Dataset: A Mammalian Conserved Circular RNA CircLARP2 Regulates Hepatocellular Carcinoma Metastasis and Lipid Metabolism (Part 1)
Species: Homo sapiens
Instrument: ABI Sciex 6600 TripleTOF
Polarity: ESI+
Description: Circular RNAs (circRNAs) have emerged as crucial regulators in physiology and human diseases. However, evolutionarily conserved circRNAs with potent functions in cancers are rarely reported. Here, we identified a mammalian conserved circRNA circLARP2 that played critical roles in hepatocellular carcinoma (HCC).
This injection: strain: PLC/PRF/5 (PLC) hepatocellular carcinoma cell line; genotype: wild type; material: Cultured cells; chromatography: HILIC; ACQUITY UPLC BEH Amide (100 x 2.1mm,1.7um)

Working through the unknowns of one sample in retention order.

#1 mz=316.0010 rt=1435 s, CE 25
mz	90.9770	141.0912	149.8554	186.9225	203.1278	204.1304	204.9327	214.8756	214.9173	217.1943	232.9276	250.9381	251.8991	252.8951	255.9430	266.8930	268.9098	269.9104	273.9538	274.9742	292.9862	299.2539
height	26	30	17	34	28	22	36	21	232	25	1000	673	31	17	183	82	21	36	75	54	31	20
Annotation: Reads as inorganic or metal-containing ion.

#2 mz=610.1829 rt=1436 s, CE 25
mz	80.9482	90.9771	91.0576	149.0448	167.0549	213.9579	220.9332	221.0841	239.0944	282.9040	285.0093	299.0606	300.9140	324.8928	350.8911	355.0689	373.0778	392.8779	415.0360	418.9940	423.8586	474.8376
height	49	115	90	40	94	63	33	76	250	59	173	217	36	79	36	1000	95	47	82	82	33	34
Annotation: Reads as siloxane background ion.

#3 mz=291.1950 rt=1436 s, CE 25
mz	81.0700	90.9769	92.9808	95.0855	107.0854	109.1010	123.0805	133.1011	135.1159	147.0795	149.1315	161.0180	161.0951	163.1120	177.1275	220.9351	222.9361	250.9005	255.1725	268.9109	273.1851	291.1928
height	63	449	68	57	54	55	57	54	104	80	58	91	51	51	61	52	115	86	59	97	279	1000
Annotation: Precursor loses H2O to 273.1851. Fragments with one fitting formula: 163.1120 C11H15O+, 133.1011 C10H13+, 123.0805 C8H11O+, 109.1010 C8H13+, 107.0854 C8H11+, 95.0855 C7H11+, 81.0700 C6H9+. Formula: undetermined. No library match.

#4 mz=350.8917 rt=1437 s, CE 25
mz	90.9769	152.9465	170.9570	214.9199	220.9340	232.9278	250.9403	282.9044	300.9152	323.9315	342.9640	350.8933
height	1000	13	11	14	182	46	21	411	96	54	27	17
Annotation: Reads as inorganic or metal-containing ion.

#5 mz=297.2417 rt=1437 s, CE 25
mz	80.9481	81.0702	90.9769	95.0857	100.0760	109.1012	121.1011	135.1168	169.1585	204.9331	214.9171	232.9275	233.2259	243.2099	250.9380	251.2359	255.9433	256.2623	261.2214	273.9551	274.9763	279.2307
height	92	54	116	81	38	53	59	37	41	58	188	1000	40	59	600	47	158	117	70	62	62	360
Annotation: Best ion formula, uncertain: C18H33O3+. Much of the strong signal is not assigned to this ion. The spectrum may be mixed.

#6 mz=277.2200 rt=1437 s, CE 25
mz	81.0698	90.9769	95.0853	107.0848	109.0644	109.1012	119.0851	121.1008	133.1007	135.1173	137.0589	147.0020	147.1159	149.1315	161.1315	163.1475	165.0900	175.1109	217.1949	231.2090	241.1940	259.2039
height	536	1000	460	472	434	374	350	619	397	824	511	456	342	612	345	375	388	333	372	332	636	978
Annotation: Formula: undetermined. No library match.

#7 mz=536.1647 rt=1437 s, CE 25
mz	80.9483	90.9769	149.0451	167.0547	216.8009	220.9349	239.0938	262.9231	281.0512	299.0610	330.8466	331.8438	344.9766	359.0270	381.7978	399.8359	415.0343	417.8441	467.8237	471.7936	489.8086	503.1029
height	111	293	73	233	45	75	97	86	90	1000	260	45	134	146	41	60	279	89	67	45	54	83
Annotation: Reads as siloxane background ion.

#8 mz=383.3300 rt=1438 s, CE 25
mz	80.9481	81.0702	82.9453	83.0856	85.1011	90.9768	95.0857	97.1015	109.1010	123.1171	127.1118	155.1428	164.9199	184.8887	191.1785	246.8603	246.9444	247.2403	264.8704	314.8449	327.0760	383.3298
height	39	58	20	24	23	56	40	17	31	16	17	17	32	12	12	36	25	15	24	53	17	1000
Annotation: Best ion formula, uncertain: C27H43O+. This spectrum alone may not be enough to confirm it.

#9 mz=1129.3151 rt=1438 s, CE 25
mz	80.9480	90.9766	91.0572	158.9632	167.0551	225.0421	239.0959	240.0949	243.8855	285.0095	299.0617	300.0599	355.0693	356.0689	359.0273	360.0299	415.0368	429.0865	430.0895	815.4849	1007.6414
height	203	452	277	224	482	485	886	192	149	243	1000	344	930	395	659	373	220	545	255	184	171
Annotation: Reads as siloxane background ion.

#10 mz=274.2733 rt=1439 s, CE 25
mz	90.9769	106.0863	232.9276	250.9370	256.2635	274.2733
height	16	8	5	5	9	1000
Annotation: Ion formula C16H36NO2+; adduct and structure open.

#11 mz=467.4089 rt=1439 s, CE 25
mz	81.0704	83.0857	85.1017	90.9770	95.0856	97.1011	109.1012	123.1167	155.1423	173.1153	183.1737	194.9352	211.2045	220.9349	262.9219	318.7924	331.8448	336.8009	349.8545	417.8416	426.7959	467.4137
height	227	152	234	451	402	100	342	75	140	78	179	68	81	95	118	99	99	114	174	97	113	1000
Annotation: Fragments with one fitting formula: 123.1167 C9H15+, 109.1012 C8H13+, 97.1011 C7H13+, 95.0856 C7H11+, 85.1017 C6H13+, 83.0857 C6H11+, 81.0704 C6H9+. Formula: undetermined. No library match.

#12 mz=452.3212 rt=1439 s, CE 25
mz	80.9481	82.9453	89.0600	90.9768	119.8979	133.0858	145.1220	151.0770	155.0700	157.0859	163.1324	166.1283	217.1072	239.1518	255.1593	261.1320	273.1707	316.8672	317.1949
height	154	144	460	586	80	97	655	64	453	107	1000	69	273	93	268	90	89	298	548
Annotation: Likely Bis[2-(2-butoxyethoxy)ethyl] hexandioate, CCCCOCCOCCOC(=O)CCCCC(=O)OCCOCCOCCCC or a close isomer (C22H42O8, [M+NH4]+).
Candidates for C22H42O8 [M+NH4]+, with the chance of each: Bis[2-(2-butoxyethoxy)ethyl] hexandioate, CCCCOCCOCCOC(=O)CCCCC(=O)OCCOCCOCCCC, p=0.34 | bis[2-(2-butoxyethoxy)ethyl] 2-propylpropanedioate, CCCCOCCOCCOC(=O)C(CCC)C(=O)OCCOCCOCCCC, p=0.04 | bis[2-[2-(2-methylpropoxy)ethoxy]ethyl] hexanedioate, CC(C)COCCOCCOC(=O)CCCCC(=O)OCCOCCOCC(C)C, p=0.04 | bis[2-(2-butoxyethoxy)ethyl] 3-methylpentanedioate, CCCCOCCOCCOC(=O)CC(C)CC(=O)OCCOCCOCCCC, p=0.03 | something else, p=0.55
Fragment ions: 217.1072 = C10H17O5+ | 163.1324 = C8H19O3+ | 157.0859 = C8H13O3+ | 155.0700 = C8H11O3+ | 145.1220 = C8H17O2+ | 133.0858 = C6H13O3+ | 89.0600 = C4H9O2+

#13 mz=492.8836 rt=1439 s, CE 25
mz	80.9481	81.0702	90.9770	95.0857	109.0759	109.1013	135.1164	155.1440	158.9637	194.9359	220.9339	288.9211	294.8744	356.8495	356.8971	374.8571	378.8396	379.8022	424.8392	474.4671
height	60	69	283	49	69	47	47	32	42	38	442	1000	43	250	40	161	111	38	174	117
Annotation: Reads as inorganic or metal-containing ion.

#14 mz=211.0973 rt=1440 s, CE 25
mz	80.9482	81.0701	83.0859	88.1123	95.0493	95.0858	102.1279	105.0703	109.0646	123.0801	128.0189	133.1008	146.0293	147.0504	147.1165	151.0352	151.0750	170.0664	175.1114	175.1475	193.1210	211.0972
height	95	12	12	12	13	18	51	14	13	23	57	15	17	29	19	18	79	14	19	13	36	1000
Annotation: Best ion formula, uncertain: C11H15O4+.

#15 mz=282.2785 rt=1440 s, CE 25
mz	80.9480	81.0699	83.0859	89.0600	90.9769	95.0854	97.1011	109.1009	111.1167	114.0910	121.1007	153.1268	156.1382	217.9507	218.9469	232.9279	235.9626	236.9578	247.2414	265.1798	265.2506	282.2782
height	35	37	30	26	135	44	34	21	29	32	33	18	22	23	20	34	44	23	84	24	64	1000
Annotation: Ion formula C18H36NO+; adduct and structure open.

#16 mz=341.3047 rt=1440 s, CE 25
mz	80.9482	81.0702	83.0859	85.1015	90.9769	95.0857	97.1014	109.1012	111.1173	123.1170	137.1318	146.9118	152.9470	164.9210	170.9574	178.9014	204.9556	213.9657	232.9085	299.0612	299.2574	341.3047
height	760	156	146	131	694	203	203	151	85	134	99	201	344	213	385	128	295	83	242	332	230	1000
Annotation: Fragments with one fitting formula: 123.1170 C9H15+, 111.1173 C8H15+, 109.1012 C8H13+, 97.1014 C7H13+, 95.0857 C7H11+, 85.1015 C6H13+, 83.0859 C6H11+, 81.0702 C6H9+. Formula: undetermined. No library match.

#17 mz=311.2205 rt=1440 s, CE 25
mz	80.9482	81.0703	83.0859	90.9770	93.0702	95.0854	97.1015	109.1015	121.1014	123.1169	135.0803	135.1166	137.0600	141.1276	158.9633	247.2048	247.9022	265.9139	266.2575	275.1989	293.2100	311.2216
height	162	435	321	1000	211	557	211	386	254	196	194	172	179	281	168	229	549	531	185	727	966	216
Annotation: Best ion formula, uncertain: C18H31O4+.
